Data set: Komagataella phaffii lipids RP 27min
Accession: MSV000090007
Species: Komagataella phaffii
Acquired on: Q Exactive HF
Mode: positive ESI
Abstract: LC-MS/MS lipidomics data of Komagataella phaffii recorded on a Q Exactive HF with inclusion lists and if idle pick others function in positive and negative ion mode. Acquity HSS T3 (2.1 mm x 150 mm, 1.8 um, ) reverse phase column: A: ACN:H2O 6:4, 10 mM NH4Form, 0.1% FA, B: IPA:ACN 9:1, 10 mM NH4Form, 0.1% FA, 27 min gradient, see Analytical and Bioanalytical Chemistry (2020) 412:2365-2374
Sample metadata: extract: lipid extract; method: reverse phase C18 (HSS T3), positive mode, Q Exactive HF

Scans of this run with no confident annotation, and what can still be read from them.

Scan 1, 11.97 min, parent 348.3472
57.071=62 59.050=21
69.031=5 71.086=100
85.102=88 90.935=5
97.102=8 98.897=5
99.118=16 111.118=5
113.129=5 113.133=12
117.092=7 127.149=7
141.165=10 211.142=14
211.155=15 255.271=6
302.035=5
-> Likely formula C20H42O3 ([M+NH4]+, ion C20H46NO3+).
Annotated peaks: 57.071 C4H9+; 59.050 C3H7O+; 71.086 C5H11+; 85.102 C6H13+; 97.102 C7H13+; 99.118 C7H15+; 111.118 C8H15+; 113.133 C8H17+; 117.092 C6H13O2+; 127.149 C9H19+; 141.165 C10H21+; 255.271 C17H35O+

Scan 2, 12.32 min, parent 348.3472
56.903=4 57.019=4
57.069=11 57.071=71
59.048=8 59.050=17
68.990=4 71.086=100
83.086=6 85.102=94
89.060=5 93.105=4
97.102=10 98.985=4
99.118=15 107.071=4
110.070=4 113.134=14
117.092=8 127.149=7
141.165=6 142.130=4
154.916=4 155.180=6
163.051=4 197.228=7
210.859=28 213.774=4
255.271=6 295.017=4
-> Likely formula C20H42O3 ([M+NH4]+, ion C20H46NO3+).
Annotated peaks: 57.071 C4H9+; 59.050 C3H7O+; 71.086 C5H11+; 83.086 C6H11+; 85.102 C6H13+; 97.102 C7H13+; 99.118 C7H15+; 107.071 C4H11O3+; 113.134 C8H17+; 117.092 C6H13O2+; 127.149 C9H19+; 141.165 C10H21+; 155.180 C11H23+; 255.271 C17H35O+

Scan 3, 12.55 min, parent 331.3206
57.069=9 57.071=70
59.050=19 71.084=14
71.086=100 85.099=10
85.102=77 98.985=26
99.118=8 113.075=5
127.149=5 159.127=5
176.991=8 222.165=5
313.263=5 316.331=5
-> Best ion formula, uncertain: C20H43O3+.
Annotated peaks: 57.071 C4H9+; 59.050 C3H7O+; 71.086 C5H11+; 85.102 C6H13+; 99.118 C7H15+; 127.149 C9H19+

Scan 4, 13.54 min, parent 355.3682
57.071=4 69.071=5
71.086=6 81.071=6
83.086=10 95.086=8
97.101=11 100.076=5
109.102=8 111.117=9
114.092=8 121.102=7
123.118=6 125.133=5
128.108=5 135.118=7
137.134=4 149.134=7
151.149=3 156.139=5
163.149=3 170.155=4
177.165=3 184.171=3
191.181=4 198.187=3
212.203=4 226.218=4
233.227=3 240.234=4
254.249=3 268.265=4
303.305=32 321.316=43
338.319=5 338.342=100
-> Best ion formula, uncertain: C22H47N2O+.

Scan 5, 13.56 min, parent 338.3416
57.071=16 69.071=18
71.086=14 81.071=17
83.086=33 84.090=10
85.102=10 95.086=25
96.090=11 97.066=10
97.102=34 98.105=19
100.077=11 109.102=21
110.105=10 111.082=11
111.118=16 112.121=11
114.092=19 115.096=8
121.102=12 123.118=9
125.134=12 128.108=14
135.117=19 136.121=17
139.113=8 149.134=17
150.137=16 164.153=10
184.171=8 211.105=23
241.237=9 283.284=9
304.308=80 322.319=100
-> Ion formula C22H44NO+; adduct and structure open.
Annotated peaks: 57.071 C4H9+; 69.071 C5H9+; 71.086 C5H11+; 81.071 C6H9+; 83.086 C6H11+; 85.102 C6H13+; 95.086 C7H11+; 97.066 C6H9O+; 97.102 C7H13+; 100.077 C5H10NO+; 109.102 C8H13+; 111.082 C7H11O+; 111.118 C8H15+; 114.092 C6H12NO+; 121.102 C9H13+; 123.118 C9H15+; 125.134 C9H17+; 128.108 C7H14NO+; 135.117 C10H15+; 139.113 C9H15O+; 149.134 C11H17+; 184.171 C11H22NO+

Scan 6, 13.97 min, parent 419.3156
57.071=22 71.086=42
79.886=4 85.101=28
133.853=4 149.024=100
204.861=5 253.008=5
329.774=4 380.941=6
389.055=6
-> Best ion formula, uncertain: C26H43O4+. This spectrum alone may not be enough to confirm it.

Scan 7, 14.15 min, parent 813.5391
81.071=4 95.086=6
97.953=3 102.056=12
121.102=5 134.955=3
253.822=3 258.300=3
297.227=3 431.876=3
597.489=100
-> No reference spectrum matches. Formula: undetermined. Fragments with one fitting formula: 102.056 C4H8NO2+, 95.086 C7H11+.

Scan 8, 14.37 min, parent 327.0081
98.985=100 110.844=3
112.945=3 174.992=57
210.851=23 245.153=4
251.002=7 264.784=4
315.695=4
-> Best ion formula, uncertain: C9H19Cl3O4P+. This spectrum alone may not be enough to confirm it.

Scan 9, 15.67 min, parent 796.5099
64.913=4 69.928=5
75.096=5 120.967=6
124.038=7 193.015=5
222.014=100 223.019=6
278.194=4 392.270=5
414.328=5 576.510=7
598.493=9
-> Best ion formula, uncertain: C41H76NNaO10P+.

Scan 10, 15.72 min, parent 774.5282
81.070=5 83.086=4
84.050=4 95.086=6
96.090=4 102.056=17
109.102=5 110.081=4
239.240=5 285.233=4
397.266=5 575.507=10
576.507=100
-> Best ion formula, uncertain: C41H77NO10P+.
Annotated peaks: 81.070 C6H9+; 95.086 C7H11+; 109.102 C8H13+; 239.240 C16H31O+; 575.507 C37H67O4+

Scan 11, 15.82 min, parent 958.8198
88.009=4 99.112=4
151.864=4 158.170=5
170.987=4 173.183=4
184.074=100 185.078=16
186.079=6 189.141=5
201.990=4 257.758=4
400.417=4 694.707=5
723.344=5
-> Best ion formula, uncertain: C56H113NO8P+.

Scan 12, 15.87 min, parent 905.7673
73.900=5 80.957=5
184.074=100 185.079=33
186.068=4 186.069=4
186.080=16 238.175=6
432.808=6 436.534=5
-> Best ion formula, uncertain: C51H106N2O8P+.

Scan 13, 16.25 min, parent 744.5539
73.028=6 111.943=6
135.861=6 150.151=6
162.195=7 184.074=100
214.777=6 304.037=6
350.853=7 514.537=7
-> Ion formula C41H79NO8P+; adduct and structure open.

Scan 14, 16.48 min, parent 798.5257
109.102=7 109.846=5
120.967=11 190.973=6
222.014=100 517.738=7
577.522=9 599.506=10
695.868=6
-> Best ion formula, uncertain: C41H78NNaO10P+.

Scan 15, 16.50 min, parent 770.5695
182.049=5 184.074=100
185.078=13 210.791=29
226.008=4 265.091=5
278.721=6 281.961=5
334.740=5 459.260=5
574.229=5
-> Best ion formula, uncertain: C43H81NO8P+.
